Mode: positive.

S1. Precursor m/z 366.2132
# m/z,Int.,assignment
86.0965,11,C5H12N+
110.0713,69,C5H8N3+
116.0706,4,C5H10NO2+
156.0768,6,C6H10N3O2+
166.0611,65,C7H8N3O2+
178.1338,12,C10H16N3+ loss of C7H12N2O4
203.1025,8,C8H15N2O4+ loss of C9H13N3
223.1554,19,C11H19N4O+ loss of C6H9NO3
234.1237,45,C12H16N3O2+ loss of C5H12N2O2
235.1189,17,C11H15N4O2+ loss of C6H13NO2
251.1501,100,C12H19N4O2+ loss of C5H9NO2
253.1295,7,C11H17N4O3+ loss of C6H11NO
366.2142,10,C17H28N5O4+ (precursor)
Result: [M+H]+ of C17H27N5O4; a weak lead is CC(C)CC(N)C(=O)NC(Cc1cnc[nH]1)C(=O)N1CCCC1C(=O)O or something close to it. (p = 0.53). Elutes at 31 s.
Structure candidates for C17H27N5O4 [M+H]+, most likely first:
  CC(C)CC(N)C(=O)NC(Cc1cnc[nH]1)C(=O)N1CCCC1C(=O)O (0.39)
  CCC(C)C(N)C(=O)NC(Cc1cnc[nH]1)C(=O)N1CCCC1C(=O)O (0.17)
  none of these (0.44)

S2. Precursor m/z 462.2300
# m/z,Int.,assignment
84.0445,4,C4H6NO+
86.0966,20,C5H12N+
87.0554,5,C3H7N2O+
102.0550,9,C4H8NO2+
129.1022,6,C6H13N2O+
138.0526,7,C5H9NNaO2+
181.0611,4,C8H9N2O3+
199.0716,6,C8H11N2O4+
216.0982,16,C8H14N3O4+
219.1341,4,C9H19N2O4+
226.0828,10,C9H12N3O4+
237.1212,12,C10H18N2NaO3+
244.0929,20,C9H14N3O5+
334.1737,21,
357.1772,11,C15H25N4O6+ loss of C5H8NNa
417.2109,21,C19H30N4NaO5+ loss of CH3NO
445.2049,9,C20H30N4NaO6+ loss of NH3
462.2322,100,C20H33N5NaO6+ (precursor)
Result: Ion C20H33N5NaO6+, likely [M+Na]+ of C20H33N5O6; structure open. This ion alone may not settle the call. (p = 0.77). Elutes at 32 s.

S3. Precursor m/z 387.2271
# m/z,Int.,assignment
173.0922,20,C7H13N2O3+
173.1285,20,C8H17N2O2+
187.1078,100,C8H15N2O3+
Result: Best ion formula, uncertain: C22H31N2O4+. (p = 0.60). Elutes at 33 s.

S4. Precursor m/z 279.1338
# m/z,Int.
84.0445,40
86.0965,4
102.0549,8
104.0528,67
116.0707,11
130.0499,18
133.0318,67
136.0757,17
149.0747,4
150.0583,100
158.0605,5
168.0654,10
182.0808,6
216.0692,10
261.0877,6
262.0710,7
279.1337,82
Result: Composition C14H19N2O4+; not identified further. This scan alone may not settle the call. Much of the strong signal is not assigned to this ion. Elutes at 33 s.

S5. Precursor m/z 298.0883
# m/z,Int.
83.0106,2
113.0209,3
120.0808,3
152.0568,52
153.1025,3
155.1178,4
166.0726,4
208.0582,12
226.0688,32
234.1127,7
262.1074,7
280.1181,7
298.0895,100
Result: Composition C11H17NNaO7+; not identified further. This scan alone may not settle the call. Elutes at 33 s.

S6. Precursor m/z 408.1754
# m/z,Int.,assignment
136.0757,28,C8H10NO+
148.0605,6,C5H10NO4+
233.1287,13,C13H17N2O2+ loss of C6H9NO5
245.1132,100,C10H17N2O5+ loss of C9H9NO2
261.1234,11,C14H17N2O3+ loss of C5H9NO4
408.1769,20,C19H26N3O7+ (precursor)
Result: Likely Tyr-Pro-Glu, NC(Cc1ccc(O)cc1)C(=O)N1CCCC1C(=O)NC(CCC(=O)O)C(=O)O or a close isomer (C19H25N3O7, [M+H]+). (p = 0.77). Elutes at 42 s.
Structure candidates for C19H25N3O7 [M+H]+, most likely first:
  Tyr-Pro-Glu, NC(Cc1ccc(O)cc1)C(=O)N1CCCC1C(=O)NC(CCC(=O)O)C(=O)O (0.77)
  none of these (0.23)

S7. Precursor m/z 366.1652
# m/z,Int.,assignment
86.0966,5,C5H12N+
110.0714,46,C5H8N3+
138.0530,6,C5H9NNaO2+
152.0320,8,C5H7NNaO3+
156.0770,6,C6H10N3O2+
166.0614,15,C7H8N3O2+
170.0424,12,C5H9NNaO4+ loss of C10H16N2O2
178.1342,12,C10H16N3+ loss of C5H9NaO6
180.0271,17,C6H7NNaO4+ loss of C9H18N2O2
203.1026,10,C8H15N2O4+ loss of C7H10NNaO2
223.1556,33,
229.1555,6,
234.1238,8,C12H16N3O2+ loss of C3H9NaO4
235.1189,6,
249.0835,19,
251.1504,47,
267.0952,80,C10H16N2NaO5+ loss of C5H9NO
366.1649,100,C15H25N3NaO6+ (precursor)
Result: Ion C15H25N3NaO6+, likely [M+Na]+ of C15H25N3O6; structure open. (p = 0.87). Elutes at 44 s.
Structure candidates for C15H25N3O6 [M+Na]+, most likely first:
  Pro-Glu-Val, CC(C)C(NC(=O)C(CCC(=O)O)NC(=O)C1CCCN1)C(=O)O (0.49)
  none of these (0.51)

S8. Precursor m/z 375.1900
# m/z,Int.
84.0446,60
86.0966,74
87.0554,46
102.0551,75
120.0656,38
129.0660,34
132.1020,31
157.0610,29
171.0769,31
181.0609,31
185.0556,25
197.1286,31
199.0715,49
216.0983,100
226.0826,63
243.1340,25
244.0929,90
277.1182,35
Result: Small ions: 171.0769 C7H11N2O3+, 157.0610 C6H9N2O3+, 132.1020 C6H14NO2+, 129.0660 C5H9N2O2+, 120.0656 C4H10NO3+, 102.0551 C4H8NO2+, 87.0554 C3H7N2O+, 86.0966 C5H12N+, 84.0446 C4H6NO+. Formula: undetermined. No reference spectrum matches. Elutes at 46 s.

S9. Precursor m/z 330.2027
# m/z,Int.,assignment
84.0446,9,C4H6NO+
86.0966,19,C5H12N+
102.0550,20,C4H8NO2+
120.0656,82,C4H10NO3+
155.1182,4,C8H15N2O+ loss of C7H13NO4
183.1130,45,C9H15N2O2+ loss of C6H13NO3
183.1492,23,C10H19N2O+ loss of C5H9NO4
199.1077,5,C9H15N2O3+ loss of C6H13NO2
211.1083,4,C10H15N2O3+ loss of C5H13NO2
211.1442,17,C11H19N2O2+ loss of C4H9NO3
217.1186,100,C9H17N2O4+ loss of C6H11NO
284.0915,10,
302.1023,5,
312.1551,10,
312.1923,5,C15H26N3O4+ loss of H2O
330.2023,17,C15H28N3O5+ (precursor)
Result: [M+H]+ of C15H27N3O5; a weak lead is Ile-Pro-Thr, CCC(C)C(N)C(=O)N1CCCC1C(=O)NC(C(=O)O)C(C)O or something close to it. (p = 0.52). Elutes at 47 s.
Structure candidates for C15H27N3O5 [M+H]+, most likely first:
  Ile-Pro-Thr, CCC(C)C(N)C(=O)N1CCCC1C(=O)NC(C(=O)O)C(C)O (0.23)
  Leu-Pro-Thr, CC(C)CC(N)C(=O)N1CCCC1C(=O)NC(C(=O)O)C(C)O (0.09)
  none of these (0.68)

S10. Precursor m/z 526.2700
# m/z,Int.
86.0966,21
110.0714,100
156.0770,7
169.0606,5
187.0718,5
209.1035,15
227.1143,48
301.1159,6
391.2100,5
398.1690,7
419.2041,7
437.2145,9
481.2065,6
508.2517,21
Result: Small ions: 169.0606 C7H9N2O3+, 156.0770 C6H10N3O2+, 110.0714 C5H8N3+, 86.0966 C5H12N+. Formula: undetermined. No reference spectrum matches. Elutes at 49 s.

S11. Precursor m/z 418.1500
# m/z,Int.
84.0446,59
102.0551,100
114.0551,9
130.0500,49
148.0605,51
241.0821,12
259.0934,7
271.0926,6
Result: Small ions: 148.0605 C5H10NO4+, 130.0500 C5H8NO3+, 114.0551 C5H8NO2+, 102.0551 C4H8NO2+, 84.0446 C4H6NO+. Formula: undetermined. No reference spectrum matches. Elutes at 53 s.

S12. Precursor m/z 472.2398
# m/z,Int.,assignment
83.0606,27,C4H7N2+
84.0445,38,C4H6NO+
102.0551,70,C4H8NO2+
118.0863,20,C5H12NO2+
180.1133,50,C9H14N3O+
181.0972,59,C9H13N2O2+
183.1129,70,C9H15N2O2+
208.1082,100,C10H14N3O2+
209.0922,43,C10H13N2O3+
211.1078,17,C10H15N2O3+
226.1184,9,C10H16N3O3+
229.1185,92,C10H17N2O4+
247.1289,13,C10H19N2O5+
337.1508,8,C15H21N4O5+ loss of C5H13NO3
338.1343,38,C15H20N3O6+ loss of C5H14N2O2
355.1613,32,C15H23N4O6+ loss of C5H11NO2
454.2299,92,C20H32N5O7+ loss of H2O
472.2385,8,C20H34N5O8+ (precursor)
Result: Ion C20H34N5O8+, likely [M+H]+ of C20H33N5O8; structure open. (p = 0.72). Elutes at 57 s.
Structure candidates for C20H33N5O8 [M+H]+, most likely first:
  CC(C)C(NC(=O)C(CCC(=O)O)NC(=O)C1CCCN1C(=O)C(N)CCC(N)=O)C(=O)O (in silico) (0.13)
  CC(C)C(NC(=O)C(CCC(=O)O)NC(=O)C(CCC(N)=O)NC(=O)C1CCCN1)C(=O)O (in silico) (0.03)
  none of these (0.84)

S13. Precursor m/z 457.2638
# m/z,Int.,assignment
86.0966,28,C5H12N+
116.0707,64,C5H10NO2+
118.0864,6,C5H12NO2+
183.1131,16,C9H15N2O2+
229.1210,15,C13H15N3O+•
229.1549,100,C11H21N2O3+
Result: Best ion formula, uncertain: C21H37N4O7+. This scan alone may not settle the call. (p = 0.75). Elutes at 59 s.

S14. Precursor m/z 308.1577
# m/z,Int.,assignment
98.0213,4,C2H5NNaO2+
135.0683,3,
138.0526,8,C5H9NNaO2+ loss of C8H14N2O2
154.0835,3,C6H13NNaO2+ loss of C7H10N2O2
195.0741,69,C7H12N2NaO3+ loss of C6H11NO
211.1054,13,C8H16N2NaO3+ loss of C5H7NO
257.0810,6,
261.9722,7,
267.0656,3,
285.0760,15,
290.9507,4,
303.0867,4,
308.1577,100,C13H23N3NaO4+ (precursor)
Result: Ion C13H23N3NaO4+, likely [M+Na]+ of C13H23N3O4; structure open. (p = 0.89). Elutes at 62 s.

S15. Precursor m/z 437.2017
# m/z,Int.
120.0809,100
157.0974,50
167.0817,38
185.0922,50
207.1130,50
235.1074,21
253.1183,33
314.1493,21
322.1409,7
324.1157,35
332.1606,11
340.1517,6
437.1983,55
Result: Small ions: 167.0817 C8H11N2O2+, 157.0974 C7H13N2O2+, 120.0809 C8H10N+. Formula: undetermined. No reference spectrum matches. Elutes at 87 s.

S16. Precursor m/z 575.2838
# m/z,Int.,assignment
84.0446,7,C4H6NO+
86.0966,16,C5H12N+
98.0603,8,C5H8NO+
115.0866,13,C5H11N2O+
120.0808,87,C8H10N+
126.0552,15,C6H8NO2+
129.1026,8,C6H13N2O+
195.1128,14,C10H15N2O2+
198.1241,8,C9H16N3O2+
216.0987,20,C8H14N3O4+
217.1339,100,C13H17N2O+
226.1186,43,C10H16N3O3+
245.1283,70,C14H17N2O2+
314.1335,13,C11H18N6O5+•
331.1617,60,C13H23N4O6+
428.2137,80,C18H30N5O7+ loss of C9H9NO
511.2896,8,
575.2822,86,C27H39N6O8+ (precursor)
Result: Likely NC(=O)CCC(NC(=O)C1CCCN1C(=O)C1CCCN1C(=O)C(N)Cc1ccccc1)C(=O)NC(CO)C(=O)O or a close isomer (C27H38N6O8, [M+H]+). Class: Polypeptides. (p = 0.72). Elutes at 88 s.
Structure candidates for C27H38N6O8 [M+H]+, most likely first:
  NC(=O)CCC(NC(=O)C1CCCN1C(=O)C1CCCN1C(=O)C(N)Cc1ccccc1)C(=O)NC(CO)C(=O)O (0.72)
  none of these (0.28)

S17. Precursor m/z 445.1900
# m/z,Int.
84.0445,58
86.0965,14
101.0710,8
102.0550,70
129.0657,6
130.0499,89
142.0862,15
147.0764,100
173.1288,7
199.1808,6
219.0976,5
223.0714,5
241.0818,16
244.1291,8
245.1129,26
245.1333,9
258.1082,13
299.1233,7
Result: Reads as magnesium adduct ion (MgC16H36NO9Cl+). (p = 0.55). Elutes at 90 s.

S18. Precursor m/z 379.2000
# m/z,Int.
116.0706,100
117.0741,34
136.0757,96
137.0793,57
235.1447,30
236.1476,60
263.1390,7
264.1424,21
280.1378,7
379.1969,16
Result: Small ions: 136.0757 C8H10NO+, 116.0706 C5H10NO2+. Formula: undetermined. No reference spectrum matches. Elutes at 90 s.

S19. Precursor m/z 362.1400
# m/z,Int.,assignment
86.0966,9,C5H12N+
104.0530,5,C4H10NS+
116.0707,100,C5H10NO2+
153.0661,5,C7H9N2O2+
171.0765,44,C7H11N2O3+ loss of C7H13NO3S
219.0800,29,C8H15N2O3S+ loss of C6H9NO3
247.0744,5,C9H15N2O4S+ loss of C5H9NO2
334.0566,4,
339.1148,6,
Result: [M+H]+ of C14H23N3O6S; a weak lead is Asp-Met-Pro, CSCCC(NC(=O)C(N)CC(=O)O)C(=O)N1CCCC1C(=O)O or something close to it. (p = 0.53). Elutes at 90 s.
Structure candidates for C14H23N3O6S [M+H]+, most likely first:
  Asp-Met-Pro, CSCCC(NC(=O)C(N)CC(=O)O)C(=O)N1CCCC1C(=O)O (0.41)
  Met-Asp-Pro, CSCCC(N)C(=O)NC(CC(=O)O)C(=O)N1CCCC1C(=O)O (0.04)
  none of these (0.55)

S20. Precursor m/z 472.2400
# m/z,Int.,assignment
83.0605,32,C4H7N2+
84.0446,52,C4H6NO+
86.0964,23,C5H12N+
102.0551,81,C4H8NO2+
118.0865,21,C5H12NO2+
129.1023,32,C6H13N2O+
133.0611,26,C4H9N2O3+
180.1133,57,C9H14N3O+
181.0974,65,C9H13N2O2+
183.1130,74,C9H15N2O2+
208.1083,94,C10H14N3O2+
209.0923,45,C10H13N2O3+
211.1078,65,C10H15N2O3+
229.1187,100,C10H17N2O4+
245.1131,32,C10H17N2O5+
338.1339,33,C15H20N3O6+ loss of C5H14N2O2
355.1616,30,C15H23N4O6+ loss of C5H11NO2
454.2294,100,C20H32N5O7+ loss of H2O
Result: Ion C20H34N5O8+, likely [M+H]+ of C20H33N5O8; structure open. (p = 0.71). Elutes at 92 s.
Structure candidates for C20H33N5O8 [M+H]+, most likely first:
  CC(C)C(NC(=O)C(CCC(=O)O)NC(=O)C1CCCN1C(=O)C(N)CCC(N)=O)C(=O)O (in silico) (0.13)
  CC(C)C(NC(=O)C(CCC(=O)O)NC(=O)C(CCC(N)=O)NC(=O)C1CCCN1)C(=O)O (in silico) (0.03)
  none of these (0.84)

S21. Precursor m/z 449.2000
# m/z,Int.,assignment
104.0529,100,
116.0707,50,C5H10NO2+
130.0863,16,C6H12NO2+
141.0657,11,C6H9N2O2+
157.0973,9,C7H13N2O2+
175.1077,15,C7H15N2O3+
185.0922,54,C8H13N2O3+
203.1028,21,C8H15N2O4+
247.1113,32,
271.1111,4,
316.1327,26,
Result: Ion C19H30N4NaO7+, likely [M+Na]+ of C19H30N4O7; structure open. This scan alone may not settle the call. (p = 0.85). Elutes at 94 s.
Structure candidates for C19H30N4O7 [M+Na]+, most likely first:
  CC(C)C(NC(=O)C1CCCN1C(=O)C(NC(=O)C1CCC(=O)N1)C(C)O)C(=O)O (in silico) (0.12)
  none of these (0.88)

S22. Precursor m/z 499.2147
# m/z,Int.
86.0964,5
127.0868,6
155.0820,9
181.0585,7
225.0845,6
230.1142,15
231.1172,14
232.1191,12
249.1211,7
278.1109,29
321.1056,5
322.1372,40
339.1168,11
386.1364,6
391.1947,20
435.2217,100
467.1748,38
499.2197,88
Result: Small ions: 155.0820 C7H11N2O2+, 127.0868 C6H11N2O+, 86.0964 C5H12N+. Formula: undetermined. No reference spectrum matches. Elutes at 96 s.

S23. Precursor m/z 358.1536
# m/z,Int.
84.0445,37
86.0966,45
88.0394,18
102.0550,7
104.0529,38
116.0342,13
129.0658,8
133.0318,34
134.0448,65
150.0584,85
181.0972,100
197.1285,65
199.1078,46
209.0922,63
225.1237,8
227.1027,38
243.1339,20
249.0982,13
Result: Small ions: 129.0658 C5H9N2O2+, 116.0342 C4H6NO3+, 102.0550 C4H8NO2+, 88.0394 C3H6NO2+, 86.0966 C5H12N+, 84.0445 C4H6NO+. Formula: undetermined. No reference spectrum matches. Elutes at 99 s.

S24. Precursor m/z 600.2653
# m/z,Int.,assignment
150.0582,4,C5H12NO2S+
229.1545,4,C11H21N2O3+
282.1053,6,
308.1570,9,C10H22N5O6+
335.1334,8,
379.1591,27,
423.1850,28,
492.2422,24,C21H35N5NaO7+ loss of C3H8O2S
536.2689,100,C23H39N5NaO8+ loss of CH4OS
600.2667,81,C24H43N5NaO9S+ (precursor)
Result: Best ion formula, uncertain: C24H43N5NaO9S+. This ion alone may not settle the call. (p = 0.69). Elutes at 104 s.

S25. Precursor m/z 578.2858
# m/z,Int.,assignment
120.0479,53,C4H10NOS+
129.1023,13,C6H13N2O+
181.0971,15,C9H13N2O2+
185.0923,21,C8H13N2O3+
212.1395,11,C10H18N3O2+
229.1548,100,C11H21N2O3+
259.0750,11,
267.1341,12,C13H19N2O4+
268.1295,17,C12H18N3O4+
302.1501,15,
303.1531,19,C17H23N2OS+
312.1917,20,C15H26N3O4+
332.1271,28,C13H22N3O5S+
350.1384,56,C13H24N3O6S+
358.1787,13,C16H28N3O4S+
376.1900,49,C16H30N3O5S+
514.2877,15,C23H40N5O8+ loss of CH4OS
578.2834,32,C24H44N5O9S+ (precursor)
Result: Best ion formula, uncertain: C24H44N5O9S+. (p = 0.59). Elutes at 106 s.

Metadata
The study covers: Pseudomonas, Bacillus
Instrument: Q Exactive
Preparation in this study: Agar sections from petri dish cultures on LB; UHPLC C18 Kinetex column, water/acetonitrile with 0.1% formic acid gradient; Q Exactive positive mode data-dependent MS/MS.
Medium: LB agar
Time: 96 h
Project: Pseud Bac timecourse 2
